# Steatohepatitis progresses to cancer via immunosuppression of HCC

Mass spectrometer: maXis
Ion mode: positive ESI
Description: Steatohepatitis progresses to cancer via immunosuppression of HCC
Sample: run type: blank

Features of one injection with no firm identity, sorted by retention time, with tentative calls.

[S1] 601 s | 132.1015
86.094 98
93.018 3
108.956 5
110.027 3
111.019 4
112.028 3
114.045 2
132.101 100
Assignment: The ion is C6H14NO2+. This scan alone may not settle the call.

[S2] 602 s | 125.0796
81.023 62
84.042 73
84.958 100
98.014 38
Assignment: Reads as inorganic or metal-containing ion. This scan alone may not settle the call. (p = 0.68)

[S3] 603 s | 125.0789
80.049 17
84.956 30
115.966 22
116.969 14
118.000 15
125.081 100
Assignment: Reads as inorganic or metal-containing ion. This scan alone may not settle the call. (p = 0.61)

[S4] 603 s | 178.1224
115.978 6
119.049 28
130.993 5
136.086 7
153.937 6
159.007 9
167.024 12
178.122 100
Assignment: The ion is C11H16NO+. This scan alone may not settle the call.

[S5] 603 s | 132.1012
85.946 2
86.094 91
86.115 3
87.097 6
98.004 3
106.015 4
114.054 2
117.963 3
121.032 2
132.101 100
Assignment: The ion is C6H14NO2+. This scan alone may not settle the call.

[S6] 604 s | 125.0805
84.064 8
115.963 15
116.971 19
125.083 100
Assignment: Reads as inorganic or metal-containing ion. This scan alone may not settle the call. (p = 0.76)

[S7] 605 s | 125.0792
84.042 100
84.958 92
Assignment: Reads as inorganic or metal-containing ion. This scan alone may not settle the call. (p = 0.68)

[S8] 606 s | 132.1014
86.095 100 [C5H12N+ (loss of CH2O2)]
87.097 4
90.051 2
111.019 2
132.101 76 [precursor]
Assignment: Likely Leucine, CC(C)CC(N)C(=O)O or a close isomer (C6H13NO2, [M+H]+). (p = 0.72).
Structure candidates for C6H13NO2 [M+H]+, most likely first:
- Leucine, CC(C)CC(N)C(=O)O (0.72)
- Isoleucine, CCC(C)C(N)C(=O)O (0.05)
- none of these (0.23)

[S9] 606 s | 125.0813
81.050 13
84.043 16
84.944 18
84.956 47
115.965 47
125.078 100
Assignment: Reads as inorganic or metal-containing ion. This scan alone may not settle the call. (p = 0.70)

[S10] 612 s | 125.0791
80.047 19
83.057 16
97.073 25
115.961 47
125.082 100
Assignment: Reads as inorganic or metal-containing ion. This scan alone may not settle the call. (p = 0.73)

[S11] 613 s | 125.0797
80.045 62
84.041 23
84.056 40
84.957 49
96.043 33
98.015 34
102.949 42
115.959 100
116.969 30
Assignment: Reads as inorganic or metal-containing ion. This scan alone may not settle the call. (p = 0.66)

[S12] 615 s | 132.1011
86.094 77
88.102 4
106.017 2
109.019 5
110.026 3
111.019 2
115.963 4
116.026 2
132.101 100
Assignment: The ion is C6H14NO2+. This scan alone may not settle the call.

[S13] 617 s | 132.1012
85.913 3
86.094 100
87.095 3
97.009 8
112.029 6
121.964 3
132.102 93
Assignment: The ion is C6H14NO2+. This scan alone may not settle the call.

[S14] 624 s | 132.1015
86.095 92 [C5H12N+ (loss of CH2O2)]
87.096 3
100.106 3
110.014 2
119.014 3
120.023 3
132.101 100 [precursor]
Assignment: [M+H]+ of C6H13NO2; a weak lead is Leucine, CC(C)CC(N)C(=O)O or something close to it. Likely class: Carboxylic acids and derivatives. (p = 0.52).
Structure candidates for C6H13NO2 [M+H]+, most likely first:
- Leucine, CC(C)CC(N)C(=O)O (0.52)
- Isoleucine, CCC(C)C(N)C(=O)O (0.07)
- none of these (0.41)

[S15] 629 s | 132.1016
86.095 100 [C5H12N+ (loss of CH2O2)]
87.100 2
93.018 3
97.010 4
100.012 3
102.019 3
109.018 5
132.101 85 [precursor]
Assignment: C6H14NO2+; most likely C6H13NO2 as [M+H]+. No structure assigned. This scan alone may not settle the call. (p = 0.92).
Structure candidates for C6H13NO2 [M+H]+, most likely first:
- Leucine, CC(C)CC(N)C(=O)O (0.44)
- Isoleucine, CCC(C)C(N)C(=O)O (0.07)
- none of these (0.49)

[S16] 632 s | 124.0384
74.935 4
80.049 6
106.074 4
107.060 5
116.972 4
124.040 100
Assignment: The ion is C6H6NO2+. This scan alone may not settle the call.

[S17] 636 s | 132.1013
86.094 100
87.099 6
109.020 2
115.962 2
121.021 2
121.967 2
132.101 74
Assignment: Ion formula probably C6H14NO2+. This scan alone may not settle the call.

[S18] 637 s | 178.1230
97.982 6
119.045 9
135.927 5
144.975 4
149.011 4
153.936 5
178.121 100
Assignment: The ion is C11H16NO+. This scan alone may not settle the call.

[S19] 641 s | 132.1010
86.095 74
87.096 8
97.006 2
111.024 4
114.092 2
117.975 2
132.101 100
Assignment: The ion is C6H14NO2+. This scan alone may not settle the call.
